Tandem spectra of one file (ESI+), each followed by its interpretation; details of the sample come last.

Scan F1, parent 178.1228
58.0656:20[C3H8N+ (C8H8O lost)] 59.0735:2 73.0287:5 91.0543:9[C7H7+ (C4H9NO lost)] 119.0493:43[C8H7O+ (C3H9N lost)] 120.0526:4 149.0235:30 150.0270:4 178.1227:100[precursor]
ID: Likely formula C11H16NO ([M]+, ion C11H16NO+). Confidence 0.89. RT = 4.4 min.
Ranked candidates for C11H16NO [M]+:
- 0.30 (2-formylphenyl)methyl-trimethylazanium, C[N+](C)(C)Cc1ccccc1C=O
- 0.25 (3-formylphenyl)methyl-trimethylazanium, C[N+](C)(C)Cc1cccc(C=O)c1
- 0.09 trimethyl(phenacyl)azanium, C[N+](C)(C)CC(=O)c1ccccc1
- 0.36 not listed

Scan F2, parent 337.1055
62.0604:2 69.0337:3[C4H5O+] 81.0704:2[C6H9+] 85.0286:56[C4H5O2+] 95.0856:8[C7H11+] 97.0285:21[C5H5O2+] 109.1013:3[C8H13+] 115.0389:3[C5H7O3+] 121.1010:3[C9H13+] 127.0390:18[C6H7O3+] 134.0965:8 147.1166:3[C11H15+ (C7H3NaO5 lost)] 175.0600:12[C7H11O5+ (C11H7Na lost)] 234.1457:6 247.1346:7 256.1407:10 265.1451:3 337.1048:100[precursor]
ID: Tentative composition C18H18NaO5+. A better scan would help confirm this. Confidence 0.77. RT = 4.4 min

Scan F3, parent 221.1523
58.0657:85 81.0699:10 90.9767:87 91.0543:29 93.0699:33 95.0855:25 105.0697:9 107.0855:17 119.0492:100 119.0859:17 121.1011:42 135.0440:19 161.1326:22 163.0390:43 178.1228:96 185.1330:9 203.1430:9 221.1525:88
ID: Ion formula C14H21O2+; adduct and structure open. RT = 4.4 min

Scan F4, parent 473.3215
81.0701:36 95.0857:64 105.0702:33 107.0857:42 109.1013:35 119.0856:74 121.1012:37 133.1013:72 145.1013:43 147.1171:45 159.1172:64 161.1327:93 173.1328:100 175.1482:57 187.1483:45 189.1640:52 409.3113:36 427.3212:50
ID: By mass alone: 173.1328 C13H17+, 161.1327 C12H17+, 159.1172 C12H15+, 147.1171 C11H15+, 145.1013 C11H13+, 133.1013 C10H13+, 121.1012 C9H13+, 119.0856 C9H11+, 109.1013 C8H13+, 107.0857 C8H11+, 105.0702 C8H9+, 95.0857 C7H11+, 81.0701 C6H9+. Formula candidates: C24H45N2O7+ (score 0.21, explains 91%). RT = 4.4 min

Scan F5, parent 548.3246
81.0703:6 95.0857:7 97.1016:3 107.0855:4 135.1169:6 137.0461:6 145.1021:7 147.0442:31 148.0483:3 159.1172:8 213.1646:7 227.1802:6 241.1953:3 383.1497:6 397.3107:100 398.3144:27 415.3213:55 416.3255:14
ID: Likely formula C27H46O8S ([M+NH4]+, ion C27H50NO8S+). RT = 4.4 min

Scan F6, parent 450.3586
81.0701:14[C6H9+] 95.0856:17[C7H11+] 97.1012:14[C7H13+] 109.1015:6[C8H13+] 119.0857:7[C9H11+] 133.1016:7[C10H13+] 145.1012:16[C11H13+] 147.1171:7[C11H15+] 157.1022:7[C12H13+] 159.1169:14[C12H15+] 171.1168:7[C13H15+] 173.1321:8[C13H17+] 199.1484:7[C15H19+] 213.1634:15[C16H21+] 397.3112:100[C27H41O2+ (2 H2O + NH3 lost)] 398.3128:32 415.3235:32[C27H43O3+ (H2O + NH3 lost)] 416.3257:8
ID: Likely formula C27H44O4 ([M+NH4]+, ion C27H48NO4+). Class: Steroids and steroid derivatives. Confidence 0.88. RT = 4.4 min.
Ranked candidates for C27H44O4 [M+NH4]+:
- 0.17 3beta,7alpha-Dihydroxy-5-cholestenoate, CC(CCCC(C)C1CCC2C3C(O)C=C4CC(O)CCC4(C)C3CCC12C)C(=O)O
- 0.03 CC(CCCC(C)C1CCC2C3=CCC4CC(O)CCC4(C)C3CC(O)C21C)C(=O)O (in silico)
- 0.80 not listed

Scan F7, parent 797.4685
85.0286:32[C4H5O2+] 91.0391:22[C3H7O3+] 95.0856:40[C7H11+] 109.1013:37[C8H13+] 121.1013:20[C9H13+] 135.1169:20[C10H15+] 141.0183:100[C6H5O4+] 145.0497:20[C6H9O4+] 149.1327:20[C11H17+] 159.0290:21[C6H7O5+] 163.0603:25[C6H11O5+] 163.1483:20[C12H19+] 177.1639:21[C13H21+] 189.1638:22[C14H21+] 203.1797:39[C15H23+] 217.1954:21[C16H25+] 423.3626:46[C30H47O+] 441.3730:28[C30H49O2+]
ID: [M+H]+ of C42H68O14; a weak lead is Soyasaponin III, CC1(C)CC(O)C2(C)CCC3(C)C(=CCC4C5(C)CCC(OC6OC(C(=O)O)C(O)C(O)C6OC6OC(CO)C(O)C(O)C6O)C(C)(CO)C5CCC43C)C2C1 or something close to it. Confidence 0.52. RT = 4.4 min.
Ranked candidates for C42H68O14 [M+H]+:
- 0.29 Soyasaponin III, CC1(C)CC(O)C2(C)CCC3(C)C(=CCC4C5(C)CCC(OC6OC(C(=O)O)C(O)C(O)C6OC6OC(CO)C(O)C(O)C6O)C(C)(CO)C5CCC43C)C2C1
- 0.71 not listed

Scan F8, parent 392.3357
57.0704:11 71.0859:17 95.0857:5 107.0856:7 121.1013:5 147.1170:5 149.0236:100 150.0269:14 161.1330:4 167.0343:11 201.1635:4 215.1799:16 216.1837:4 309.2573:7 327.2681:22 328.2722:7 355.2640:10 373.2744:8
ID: By mass alone: 147.1170 C11H15+, 121.1013 C9H13+, 107.0856 C8H11+, 95.0857 C7H11+, 71.0859 C5H11+, 57.0704 C4H9+. RT = 4.4 min

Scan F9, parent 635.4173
95.0857:48[C7H11+] 107.0857:31[C8H11+] 109.1014:44[C8H13+] 121.1011:27[C9H13+] 135.1169:28[C10H15+] 141.0181:100[C6H5O4+] 147.1171:23[C11H15+] 149.1327:24[C11H17+] 161.1326:26[C12H17+] 163.1487:32[C12H19+] 175.1482:25[C13H19+] 177.1638:26[C13H21+] 189.1638:31[C14H21+] 201.1640:24[C15H21+] 203.1793:43[C15H23+] 217.1956:23[C16H25+] 423.3620:39[C30H47O+] 441.3724:25[C30H49O2+ (C6H10O7 lost)]
ID: Likely formula C36H58O9 ([M+H]+, ion C36H59O9+). Confidence 0.89. RT = 4.5 min.
Ranked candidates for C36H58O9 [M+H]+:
- 0.17 soyasapogenol B 3-O-beta-glucuronide, CC1(C)CC(O)C2(C)CCC3(C)C(=CCC4C5(C)CCC(OC6OC(C(=O)O)C(O)C(O)C6O)C(C)(CO)C5CCC43C)C2C1
- 0.83 not listed

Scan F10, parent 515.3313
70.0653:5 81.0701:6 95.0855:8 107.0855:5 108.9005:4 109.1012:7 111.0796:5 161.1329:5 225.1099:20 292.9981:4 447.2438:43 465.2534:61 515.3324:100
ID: Tentative composition C29H48NaO6+. A better scan would help confirm this. RT = 4.5 min

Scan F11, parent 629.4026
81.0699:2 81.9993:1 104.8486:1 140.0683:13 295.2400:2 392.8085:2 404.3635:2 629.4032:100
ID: Ion formula C35H58NaO8+; adduct and structure open. Another ion of the same compound would help confirm this. RT = 4.5 min

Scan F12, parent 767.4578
95.0857:51[C7H11+] 107.0857:21[C8H11+] 109.1013:47[C8H13+] 121.1013:27[C9H13+] 133.1013:21[C10H13+] 135.1169:29[C10H15+] 141.0184:100[C6H5O4+] 149.1328:26[C11H17+] 161.1328:25[C12H17+] 163.1483:30[C12H19+] 175.1483:25[C13H19+] 177.1640:27[C13H21+] 189.1640:29[C14H21+] 201.1638:21[C15H21+] 203.1797:58[C15H23+] 217.1955:27[C16H25+] 423.3626:58[C30H47O+] 441.3733:45[C30H49O2+]
ID: [M+H]+ of C41H66O13; probably Soyasaponin IV, CC1(C)CC(O)C2(C)CCC3(C)C(=CCC4C5(C)CCC(OC6OC(C(=O)O)C(O)C(O)C6OC6OCC(O)C(O)C6O)C(C)(CO)C5CCC43C)C2C1 or a near isomer. Confidence 0.89. RT = 4.5 min.
Ranked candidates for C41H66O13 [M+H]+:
- 0.18 Soyasaponin IV, CC1(C)CC(O)C2(C)CCC3(C)C(=CCC4C5(C)CCC(OC6OC(C(=O)O)C(O)C(O)C6OC6OCC(O)C(O)C6O)C(C)(CO)C5CCC43C)C2C1
- 0.82 not listed

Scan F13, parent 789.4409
116.0549:5 163.0007:6[C6H4NaO4+] 165.1990:6 181.0111:12[C6H6NaO5+] 239.0524:48[C9H12NaO6+] 313.0524:34[C11H14NaO9+] 331.0634:100[C11H16NaO10+] 338.9862:5 340.7438:5 473.2167:7 518.9834:7 789.4474:10[precursor]
ID: Likely formula C41H66O13 ([M+Na]+, ion C41H66NaO13+). Confidence 0.79. RT = 4.5 min

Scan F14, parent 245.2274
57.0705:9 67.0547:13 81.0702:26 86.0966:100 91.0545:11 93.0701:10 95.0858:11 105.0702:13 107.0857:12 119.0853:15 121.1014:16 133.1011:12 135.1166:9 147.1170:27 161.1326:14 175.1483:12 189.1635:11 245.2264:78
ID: By mass alone: 161.1326 C12H17+, 147.1170 C11H15+, 135.1166 C10H15+, 133.1011 C10H13+, 121.1014 C9H13+, 119.0853 C9H11+, 107.0857 C8H11+, 105.0702 C8H9+, 95.0858 C7H11+, 93.0701 C7H9+, 91.0545 C7H7+, 81.0702 C6H9+, 67.0547 C5H7+, 57.0705 C4H9+. RT = 4.5 min

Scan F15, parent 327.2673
69.0704:12[C5H9+] 81.0703:19[C6H9+] 89.0598:59 95.0856:16[C7H11+] 98.9842:11 107.0856:18[C8H11+] 109.1015:10[C8H13+] 119.0856:11[C9H11+] 121.1013:13[C9H13+] 133.0861:33 147.1170:25[C11H15+ (C12H20O lost)] 149.1322:18[C11H17+ (C12H18O lost)] 161.1328:45[C12H17+ (C11H18O lost)] 201.1639:12[C15H21+ (C8H14O lost)] 215.1798:18[C16H23+ (C7H12O lost)] 283.1747:13 309.2583:41[C23H33+ (H2O lost)] 327.2682:100[precursor]
ID: Tentative composition C23H35O+. A better scan would help confirm this. Confidence 0.76. RT = 4.6 min.
Ranked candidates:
- 0.04 CC(CC=O)C1CCC2C3CCC4CC(O)CCC4(C)C3CC(O)C12C as [M+H-2H2O]+ (in silico)
- 0.03 C=C=CC(O)C1CCC2C3CCC4CC(O)CCC4(C)C3CCC12C as [M+H-H2O]+
- 0.03 C=C1C=CCC23CCC4C(CCC5CC(O)CCC54C)C2CCC13 as [M+H]+
- 0.90 not listed

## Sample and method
Source: Mus musculus
Instrument: Q Exactive
Material: feces
Strain: C57BL/6N
Method: C18 UHPLC, Q Exactive, positive mode
Dataset: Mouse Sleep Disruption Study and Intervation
Keywords: Sleep Disruption
MassIVE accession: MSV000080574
